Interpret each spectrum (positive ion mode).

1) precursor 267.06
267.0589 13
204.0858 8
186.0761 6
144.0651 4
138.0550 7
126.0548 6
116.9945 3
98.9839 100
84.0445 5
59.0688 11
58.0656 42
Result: Small ions: 138.0550 C7H8NO2+, 126.0548 C6H8NO2+, 84.0445 C4H6NO+, 58.0656 C3H8N+. RT = 639 s

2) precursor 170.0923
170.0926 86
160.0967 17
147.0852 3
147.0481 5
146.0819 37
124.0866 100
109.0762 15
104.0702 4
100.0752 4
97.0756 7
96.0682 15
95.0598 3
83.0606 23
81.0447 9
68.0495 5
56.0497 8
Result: Small ions: 124.0866 C6H10N3+, 109.0762 C6H9N2+, 97.0756 C5H9N2+, 83.0606 C4H7N2+, 81.0447 C4H5N2+, 68.0495 C4H6N+, 56.0497 C3H6N+. RT = 641 s

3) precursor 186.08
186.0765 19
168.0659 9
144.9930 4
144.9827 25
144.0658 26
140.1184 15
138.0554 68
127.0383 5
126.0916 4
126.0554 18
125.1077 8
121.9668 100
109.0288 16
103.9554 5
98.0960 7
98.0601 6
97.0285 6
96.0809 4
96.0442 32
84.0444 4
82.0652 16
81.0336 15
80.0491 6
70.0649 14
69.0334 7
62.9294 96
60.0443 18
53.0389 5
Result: Small ions: 125.1077 C7H13N2+, 98.0960 C6H12N+, 82.0652 C5H8N+, 80.0491 C5H6N+, 70.0649 C4H8N+, 53.0389 C4H5+. RT = 639 s

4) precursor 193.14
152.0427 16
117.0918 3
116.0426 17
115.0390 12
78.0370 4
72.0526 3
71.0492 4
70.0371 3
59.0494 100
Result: Unassigned. RT = 640 s

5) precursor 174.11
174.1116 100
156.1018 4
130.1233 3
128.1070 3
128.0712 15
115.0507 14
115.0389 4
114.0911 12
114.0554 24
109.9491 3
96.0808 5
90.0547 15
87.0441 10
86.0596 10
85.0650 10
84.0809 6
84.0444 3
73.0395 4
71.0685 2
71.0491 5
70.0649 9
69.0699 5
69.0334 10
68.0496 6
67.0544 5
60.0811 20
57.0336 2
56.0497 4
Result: Small ions: 115.0507 C4H7N2O2+, 114.0554 C5H8NO2+, 60.0811 C3H10N+. RT = 642 s

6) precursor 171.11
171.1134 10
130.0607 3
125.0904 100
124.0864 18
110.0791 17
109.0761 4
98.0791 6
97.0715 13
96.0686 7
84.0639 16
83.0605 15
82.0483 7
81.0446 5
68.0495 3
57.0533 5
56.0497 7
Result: No annotation. RT = 641 s

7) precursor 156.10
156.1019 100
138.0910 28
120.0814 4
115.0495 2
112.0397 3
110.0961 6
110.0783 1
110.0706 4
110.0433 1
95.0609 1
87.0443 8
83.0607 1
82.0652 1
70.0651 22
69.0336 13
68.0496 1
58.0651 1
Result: Small ions: 138.0910 C8H12NO+, 110.0961 C7H12N+, 70.0651 C4H8N+, 69.0336 C4H5O+. RT = 640 s

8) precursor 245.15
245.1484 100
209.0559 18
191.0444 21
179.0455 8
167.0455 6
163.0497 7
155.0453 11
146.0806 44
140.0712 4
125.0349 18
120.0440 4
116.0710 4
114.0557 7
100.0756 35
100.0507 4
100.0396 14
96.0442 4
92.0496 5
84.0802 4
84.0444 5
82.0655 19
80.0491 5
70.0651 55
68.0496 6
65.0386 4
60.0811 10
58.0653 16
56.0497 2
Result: Small ions: 116.0710 C5H10NO2+, 100.0756 C5H10NO+, 100.0396 C4H6NO2+, 96.0442 C5H6NO+, 84.0444 C4H6NO+, 82.0655 C5H8N+, 80.0491 C5H6N+, 70.0651 C4H8N+, 68.0496 C4H6N+, 65.0386 C5H5+, 60.0811 C3H10N+, 58.0653 C3H8N+. RT = 640 s

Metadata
Organism: Homo sapiens
Acquired on: Q Exactive
Sample: smoking: ExSmoker; method: pHILIC, Q Exactive, positive mode MS/MS; extract: chloroform/methanol/water (1:3:1); material: urine; clinical group: resistant hypertension patients
Data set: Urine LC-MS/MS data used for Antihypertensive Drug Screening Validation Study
